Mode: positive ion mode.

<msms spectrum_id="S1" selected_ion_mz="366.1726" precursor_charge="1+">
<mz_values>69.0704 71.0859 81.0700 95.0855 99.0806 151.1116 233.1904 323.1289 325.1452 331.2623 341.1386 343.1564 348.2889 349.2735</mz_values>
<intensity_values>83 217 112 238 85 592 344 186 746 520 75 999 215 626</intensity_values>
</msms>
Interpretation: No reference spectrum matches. No confident formula. Low-mass fragments fit 151.1116 C10H15O+, 99.0806 C6H11O+, 95.0855 C7H11+, 81.0700 C6H9+, 71.0859 C5H11+, 69.0704 C5H9+. It comes off at 6.4 min.

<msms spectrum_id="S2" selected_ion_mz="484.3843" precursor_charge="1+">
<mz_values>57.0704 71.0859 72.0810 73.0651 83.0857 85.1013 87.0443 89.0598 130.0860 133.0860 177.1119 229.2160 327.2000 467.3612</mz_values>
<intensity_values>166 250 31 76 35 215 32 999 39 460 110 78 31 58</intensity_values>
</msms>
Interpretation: [M+NH4]+ of C24H50O8; a weak lead is CCCCCCCCCCOCCOCCOCCOCCOCCOCCOCCO or something close to it. Likely class: Organooxygen compounds. It comes off at 6.3 min.
Chance of each structure for C24H50O8 [M+NH4]+: CCCCCCCCCCOCCOCCOCCOCCOCCOCCOCCO: 0.67; none of these: 0.33
Fragment ions: 57.0704 C4H9+; 71.0859 C5H11+; 73.0651 C4H9O+; 85.1013 C6H13+; 89.0598 C4H9O2+; 133.0860 C6H13O3+; 177.1119 C8H17O4+; 229.2160 C14H29O2+

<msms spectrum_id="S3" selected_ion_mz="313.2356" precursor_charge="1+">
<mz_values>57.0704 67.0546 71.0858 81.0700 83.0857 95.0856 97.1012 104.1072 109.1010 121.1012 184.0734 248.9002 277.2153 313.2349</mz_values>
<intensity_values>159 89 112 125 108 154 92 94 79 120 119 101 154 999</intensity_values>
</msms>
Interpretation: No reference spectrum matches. No confident formula. Mass differences fit 2 H2O to 277.2153. Low-mass fragments fit 121.1012 C9H13+, 109.1010 C8H13+, 104.1072 C5H14NO+, 97.1012 C7H13+, 95.0856 C7H11+, 83.0857 C6H11+, 81.0700 C6H9+, 71.0858 C5H11+, 67.0546 C5H7+, 57.0704 C4H9+. Often a marker: 104.1072 (choline); isomers are possible. It comes off at 6.3 min.

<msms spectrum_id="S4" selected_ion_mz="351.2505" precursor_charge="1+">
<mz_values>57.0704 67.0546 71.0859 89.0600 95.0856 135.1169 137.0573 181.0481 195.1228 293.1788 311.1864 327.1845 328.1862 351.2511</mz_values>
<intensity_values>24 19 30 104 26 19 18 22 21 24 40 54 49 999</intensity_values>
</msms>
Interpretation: C19H36NaO4+; most likely C19H36O4 as [M+Na]+. No structure assigned. A better scan would help confirm this. It comes off at 6.3 min.
Fragment ions: 57.0704 C4H9+; 67.0546 C5H7+; 71.0859 C5H11+; 95.0856 C7H11+; 135.1169 C10H15+; 137.0573 C6H10NaO2+; 181.0481 C7H10NaO4+; 351.2511 C19H36NaO4+ precursor

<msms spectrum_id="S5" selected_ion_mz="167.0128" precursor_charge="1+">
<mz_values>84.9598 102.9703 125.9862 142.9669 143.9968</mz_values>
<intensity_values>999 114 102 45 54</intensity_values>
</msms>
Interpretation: Likely inorganic or metal-containing ion. It comes off at 6.3 min.

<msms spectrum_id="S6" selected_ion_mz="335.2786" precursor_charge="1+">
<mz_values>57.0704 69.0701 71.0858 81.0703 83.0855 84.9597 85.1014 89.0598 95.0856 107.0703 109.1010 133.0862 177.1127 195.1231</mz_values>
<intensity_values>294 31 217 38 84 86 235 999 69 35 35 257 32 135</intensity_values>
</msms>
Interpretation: [M+H]+ of C18H38O5; a weak lead is 2-[2-[2-(2-decoxyethoxy)ethoxy]ethoxy]ethanol, CCCCCCCCCCOCCOCCOCCOCCO or something close to it. Likely class: Organooxygen compounds. It comes off at 6.4 min.
Chance of each structure for C18H38O5 [M+H]+: 2-[2-[2-(2-decoxyethoxy)ethoxy]ethoxy]ethanol, CCCCCCCCCCOCCOCCOCCOCCO: 0.68; none of these: 0.32
Fragment ions: 57.0704 C4H9+; 71.0858 C5H11+; 83.0855 C6H11+; 85.1014 C6H13+; 95.0856 C7H11+; 195.1231 C8H19O5+

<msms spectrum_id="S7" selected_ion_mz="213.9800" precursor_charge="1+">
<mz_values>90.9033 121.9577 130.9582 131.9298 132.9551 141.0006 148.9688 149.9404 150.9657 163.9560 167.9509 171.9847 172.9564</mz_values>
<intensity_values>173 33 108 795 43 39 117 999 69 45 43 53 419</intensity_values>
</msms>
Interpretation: Likely inorganic or metal-containing ion. It comes off at 6.5 min.

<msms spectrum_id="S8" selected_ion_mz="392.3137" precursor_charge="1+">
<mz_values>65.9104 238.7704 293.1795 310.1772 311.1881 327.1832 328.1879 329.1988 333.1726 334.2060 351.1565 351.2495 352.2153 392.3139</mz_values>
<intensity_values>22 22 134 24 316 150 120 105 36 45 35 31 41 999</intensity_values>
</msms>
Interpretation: Ion formula C22H43NNaO3+; adduct and structure open. This ion alone may not settle the call. It comes off at 6.5 min.

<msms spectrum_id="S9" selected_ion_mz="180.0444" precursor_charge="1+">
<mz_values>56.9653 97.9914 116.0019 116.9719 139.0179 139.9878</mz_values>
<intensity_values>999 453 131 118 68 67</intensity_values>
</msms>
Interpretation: Reads as calcium adduct ion (CaC6H10N3O+). It comes off at 6.5 min.

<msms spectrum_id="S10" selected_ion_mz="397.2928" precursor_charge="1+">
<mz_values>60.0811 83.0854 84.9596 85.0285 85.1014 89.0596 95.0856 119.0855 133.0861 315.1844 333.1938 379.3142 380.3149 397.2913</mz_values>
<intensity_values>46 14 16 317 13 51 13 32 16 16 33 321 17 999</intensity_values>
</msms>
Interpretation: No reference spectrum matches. No confident formula. Low-mass fragments fit 133.0861 C6H13O3+, 119.0855 C9H11+, 89.0596 C4H9O2+, 85.0285 C4H5O2+, 60.0811 C3H10N+. Often a marker: 89.0596 (polyethylene glycol unit), 85.0285 (the acylcarnitine marker); isomers are possible. It comes off at 6.3 min.

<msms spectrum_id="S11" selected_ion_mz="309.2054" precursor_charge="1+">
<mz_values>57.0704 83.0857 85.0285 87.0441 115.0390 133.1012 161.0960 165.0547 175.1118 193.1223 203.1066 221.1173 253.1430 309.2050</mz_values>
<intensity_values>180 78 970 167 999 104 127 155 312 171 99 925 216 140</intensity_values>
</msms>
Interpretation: C18H29O4+; most likely C18H28O4 as [M+H]+. No structure assigned. It comes off at 6.4 min.
Fragment ions: 57.0704 C4H9+; 83.0857 C6H11+; 85.0285 C4H5O2+; 87.0441 C4H7O2+; 115.0390 C5H7O3+; 133.1012 C10H13+; 161.0960 C11H13O+; 165.0547 C9H9O3+; 175.1118 C12H15O+; 193.1223 C12H17O2+; 221.1173 C13H17O3+ loss of C5H12O; 253.1430 C14H21O4+ loss of C4H8; 309.2050 C18H29O4+ precursor

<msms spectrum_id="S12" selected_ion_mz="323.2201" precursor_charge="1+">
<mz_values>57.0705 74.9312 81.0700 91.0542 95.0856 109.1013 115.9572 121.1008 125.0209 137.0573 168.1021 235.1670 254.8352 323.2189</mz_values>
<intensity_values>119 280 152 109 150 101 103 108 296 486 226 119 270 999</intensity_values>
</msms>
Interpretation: Ion formula probably C17H32NaO4+. A better scan would help confirm this. It comes off at 6.5 min.
Fragment ions: 57.0705 C4H9+; 81.0700 C6H9+; 91.0542 C7H7+; 95.0856 C7H11+; 109.1013 C8H13+; 121.1008 C9H13+; 125.0209 C4H6NaO3+; 137.0573 C6H10NaO2+; 235.1670 C13H24NaO2+ loss of C4H8O2; 323.2189 C17H32NaO4+ precursor

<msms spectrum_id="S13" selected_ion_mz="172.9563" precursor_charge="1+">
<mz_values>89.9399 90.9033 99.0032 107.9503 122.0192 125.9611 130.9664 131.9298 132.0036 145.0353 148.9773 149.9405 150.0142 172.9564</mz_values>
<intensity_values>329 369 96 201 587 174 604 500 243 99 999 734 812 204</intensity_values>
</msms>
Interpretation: Likely inorganic or metal-containing ion. It comes off at 6.4 min.

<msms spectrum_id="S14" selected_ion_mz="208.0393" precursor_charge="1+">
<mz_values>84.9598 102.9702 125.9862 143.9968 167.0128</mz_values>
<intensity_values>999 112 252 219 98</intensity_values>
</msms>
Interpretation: Reads as calcium adduct ion (CaC7H10N3O2+). It comes off at 6.5 min.

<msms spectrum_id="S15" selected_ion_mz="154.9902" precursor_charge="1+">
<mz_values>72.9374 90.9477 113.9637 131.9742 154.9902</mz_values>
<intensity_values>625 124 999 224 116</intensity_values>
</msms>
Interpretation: Likely inorganic or metal-containing ion. It comes off at 6.5 min.

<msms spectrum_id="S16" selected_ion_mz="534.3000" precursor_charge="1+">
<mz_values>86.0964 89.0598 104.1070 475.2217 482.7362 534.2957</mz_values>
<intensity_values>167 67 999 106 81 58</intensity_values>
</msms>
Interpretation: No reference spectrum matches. No confident formula. Low-mass fragments fit 104.1070 C5H14NO+, 89.0598 C4H9O2+, 86.0964 C5H12N+. Often a marker: 104.1070 (choline); isomers are possible. It comes off at 6.3 min.

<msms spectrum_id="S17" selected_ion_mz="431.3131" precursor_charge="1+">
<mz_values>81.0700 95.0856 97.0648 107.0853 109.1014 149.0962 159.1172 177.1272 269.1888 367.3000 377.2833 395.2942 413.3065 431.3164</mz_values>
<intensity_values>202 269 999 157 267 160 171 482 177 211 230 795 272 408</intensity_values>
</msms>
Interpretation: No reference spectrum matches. No confident formula. Low-mass fragments fit 159.1172 C12H15+, 149.0962 C10H13O+, 109.1014 C8H13+, 107.0853 C8H11+, 97.0648 C6H9O+, 95.0856 C7H11+, 81.0700 C6H9+. It comes off at 6.2 min.

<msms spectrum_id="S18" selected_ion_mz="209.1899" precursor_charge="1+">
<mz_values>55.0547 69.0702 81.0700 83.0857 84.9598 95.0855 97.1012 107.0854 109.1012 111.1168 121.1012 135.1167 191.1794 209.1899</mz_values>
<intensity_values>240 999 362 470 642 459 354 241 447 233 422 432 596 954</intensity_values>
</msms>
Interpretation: C14H25O+; most likely C14H26O2 as [M+H-H2O]+. No structure assigned. Likely class: Fatty Acyls. It comes off at 6.3 min.
Fragment ions: 55.0547 C4H7+; 69.0702 C5H9+; 81.0700 C6H9+; 83.0857 C6H11+; 95.0855 C7H11+; 97.1012 C7H13+; 107.0854 C8H11+; 109.1012 C8H13+; 111.1168 C8H15+ loss of C6H10O; 121.1012 C9H13+ loss of C5H12O; 135.1167 C10H15+ loss of C4H10O; 191.1794 C14H23+ loss of H2O; 209.1899 C14H25O+ precursor

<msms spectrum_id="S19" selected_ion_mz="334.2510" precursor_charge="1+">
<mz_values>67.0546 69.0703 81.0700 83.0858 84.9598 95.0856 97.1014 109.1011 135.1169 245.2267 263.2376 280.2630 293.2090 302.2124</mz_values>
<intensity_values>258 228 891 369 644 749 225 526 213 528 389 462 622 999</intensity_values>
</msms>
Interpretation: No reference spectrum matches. No confident formula. Low-mass fragments fit 135.1169 C10H15+, 109.1011 C8H13+, 97.1014 C7H13+, 95.0856 C7H11+, 83.0858 C6H11+, 81.0700 C6H9+, 69.0703 C5H9+, 67.0546 C5H7+. It comes off at 6.5 min.

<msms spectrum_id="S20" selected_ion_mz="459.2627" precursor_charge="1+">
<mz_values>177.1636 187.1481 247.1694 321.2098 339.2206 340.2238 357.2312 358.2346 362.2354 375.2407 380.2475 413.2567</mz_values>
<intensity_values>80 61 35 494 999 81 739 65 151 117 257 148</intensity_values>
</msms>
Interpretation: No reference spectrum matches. Ranked ion formulas (unconfirmed): C21H39N4O5S+ (95% of fragment height). Mass differences fit CH2O2 to 413.2567. It comes off at 6.5 min.

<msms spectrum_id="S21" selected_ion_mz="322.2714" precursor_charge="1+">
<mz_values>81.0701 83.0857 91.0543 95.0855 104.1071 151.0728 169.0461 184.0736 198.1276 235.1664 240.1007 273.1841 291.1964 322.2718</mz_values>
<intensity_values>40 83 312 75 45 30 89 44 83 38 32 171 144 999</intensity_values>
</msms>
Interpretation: C18H37NNaO2+; most likely C18H37NO2 as [M+Na]+. No structure assigned. This ion alone may not settle the call. It comes off at 6.4 min.
Fragment ions: 81.0701 C6H9+; 83.0857 C6H11+; 91.0543 C7H7+; 95.0855 C7H11+; 104.1071 C5H14NO+; 151.0728 C7H12NaO2+; 235.1664 C13H24NaO2+ loss of C5H13N; 322.2718 C18H37NNaO2+ precursor

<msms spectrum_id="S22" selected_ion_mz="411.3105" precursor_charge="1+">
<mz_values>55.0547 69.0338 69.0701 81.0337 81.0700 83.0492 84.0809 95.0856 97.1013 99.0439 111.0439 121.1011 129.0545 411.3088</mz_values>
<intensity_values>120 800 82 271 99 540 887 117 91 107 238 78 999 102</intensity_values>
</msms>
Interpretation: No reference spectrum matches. No confident formula. Low-mass fragments fit 129.0545 C6H9O3+, 121.1011 C9H13+, 111.0439 C6H7O2+, 99.0439 C5H7O2+, 97.1013 C7H13+, 95.0856 C7H11+, 84.0809 C5H10N+, 83.0492 C5H7O+, 81.0700 C6H9+, 81.0337 C5H5O+, 69.0701 C5H9+, 69.0338 C4H5O+, 55.0547 C4H7+. Often a marker: 84.0809 (lysine or pipecolate immonium); isomers are possible. It comes off at 6.3 min.

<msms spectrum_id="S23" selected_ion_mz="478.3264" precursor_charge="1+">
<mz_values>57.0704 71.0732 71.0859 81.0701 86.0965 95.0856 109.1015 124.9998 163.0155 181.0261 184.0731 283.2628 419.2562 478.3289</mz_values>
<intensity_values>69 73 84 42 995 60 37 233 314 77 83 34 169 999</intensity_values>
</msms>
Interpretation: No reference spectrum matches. No confident formula. Low-mass fragments fit 95.0856 C7H11+, 86.0965 C5H12N+, 71.0859 C5H11+, 57.0704 C4H9+. It comes off at 6.2 min.

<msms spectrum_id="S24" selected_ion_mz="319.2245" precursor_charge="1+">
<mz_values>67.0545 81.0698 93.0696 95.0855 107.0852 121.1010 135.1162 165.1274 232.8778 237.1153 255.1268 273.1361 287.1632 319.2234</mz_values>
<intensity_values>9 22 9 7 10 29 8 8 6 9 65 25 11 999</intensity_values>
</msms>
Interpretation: Ion formula C18H32NaO3+; adduct and structure open. This ion alone may not settle the call. It comes off at 6.4 min.

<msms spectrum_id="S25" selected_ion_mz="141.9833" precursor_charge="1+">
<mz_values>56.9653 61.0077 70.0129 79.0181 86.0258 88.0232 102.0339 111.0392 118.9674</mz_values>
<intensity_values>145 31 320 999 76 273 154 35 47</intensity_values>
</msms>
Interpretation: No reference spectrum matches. No confident formula. Low-mass fragments fit 79.0181 C5H3O+. It comes off at 6.4 min.

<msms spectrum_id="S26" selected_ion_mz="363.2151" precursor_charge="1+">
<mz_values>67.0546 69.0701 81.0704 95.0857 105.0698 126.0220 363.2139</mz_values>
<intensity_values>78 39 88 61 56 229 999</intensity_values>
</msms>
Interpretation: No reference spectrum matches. No confident formula. Low-mass fragments fit 105.0698 C8H9+, 95.0857 C7H11+, 81.0704 C6H9+, 69.0701 C5H9+, 67.0546 C5H7+. It comes off at 6.5 min.

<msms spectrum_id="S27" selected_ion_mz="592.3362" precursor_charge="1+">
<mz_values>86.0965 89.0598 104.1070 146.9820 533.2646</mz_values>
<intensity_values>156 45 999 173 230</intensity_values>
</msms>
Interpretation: Likely the lipid LPC 22:5 (C30H52NO7P, [M+Na]+). It comes off at 6.2 min.
Fragment ions: 86.0965 C5H12N+; 104.1070 C5H14NO+; 146.9820 C2H5NaO4P+; 533.2646 C27H43NaO7P+ loss of C3H9N

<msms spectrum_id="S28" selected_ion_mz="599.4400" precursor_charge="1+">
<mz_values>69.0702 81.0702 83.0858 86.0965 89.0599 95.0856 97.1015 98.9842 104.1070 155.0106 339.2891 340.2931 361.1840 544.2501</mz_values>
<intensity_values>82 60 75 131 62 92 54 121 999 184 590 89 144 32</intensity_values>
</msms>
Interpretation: A weak lead: LPC 21:0;O, C29H60NO8P, [M+NH4]+. It comes off at 6.3 min.
Fragment ions: 69.0702 C5H9+; 81.0702 C6H9+; 83.0858 C6H11+; 86.0965 C5H12N+; 95.0856 C7H11+; 97.1015 C7H13+; 98.9842 H4O4P+; 104.1070 C5H14NO+; 155.0106 C3H8O5P+

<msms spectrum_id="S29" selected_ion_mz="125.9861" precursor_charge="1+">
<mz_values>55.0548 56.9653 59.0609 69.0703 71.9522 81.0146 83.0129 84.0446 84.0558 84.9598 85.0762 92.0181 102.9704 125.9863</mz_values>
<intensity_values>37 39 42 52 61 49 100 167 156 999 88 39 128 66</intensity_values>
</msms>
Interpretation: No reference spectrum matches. No confident formula. It comes off at 6.4 min.

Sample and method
Source: Mus musculus
Mass spectrometer: Q Exactive
Study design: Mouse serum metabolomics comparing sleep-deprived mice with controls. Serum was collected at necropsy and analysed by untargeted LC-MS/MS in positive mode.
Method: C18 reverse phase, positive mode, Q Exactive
Extract: methanol-water (4:1)
Strain: C57BL/6N
Treatment: sleep deprivation
Material: serum
Title: ONR Primary - plasma
Accession: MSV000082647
